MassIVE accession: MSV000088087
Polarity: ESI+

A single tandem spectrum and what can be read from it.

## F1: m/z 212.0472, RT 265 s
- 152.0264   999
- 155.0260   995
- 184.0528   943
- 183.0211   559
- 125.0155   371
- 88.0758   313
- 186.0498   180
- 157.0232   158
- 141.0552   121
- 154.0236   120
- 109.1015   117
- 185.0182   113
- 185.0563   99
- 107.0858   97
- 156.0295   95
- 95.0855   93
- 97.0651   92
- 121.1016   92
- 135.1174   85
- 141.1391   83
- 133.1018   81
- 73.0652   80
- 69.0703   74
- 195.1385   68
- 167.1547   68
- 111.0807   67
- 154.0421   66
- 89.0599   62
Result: Best ion formula, uncertain: C10H11ClNO2+. Confidence 0.59.
Peaks:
  184.0528 C9H11ClNO+ (loss of CO)
  183.0211 C9H8ClO2+ (loss of CH3N)
  155.0260 C8H8ClO+ (loss of C2H3NO)
  154.0421 C8H9ClN+ (loss of C2H2O2)
  152.0264 C8H7ClN+ (loss of C2H4O2)
  125.0155 C7H6Cl+ (loss of C3H5NO2)
  111.0807 C7H11O+ (loss of C3ClNO)
  107.0858 C8H11+ (loss of C2ClNO2)
  97.0651 C6H9O+ (loss of C4H2ClNO)
  95.0855 C7H11+ (loss of C3ClNO2)
  73.0652 C4H9O+ (loss of C6H2ClNO)
  69.0703 C5H9+ (loss of C5H2ClNO2)
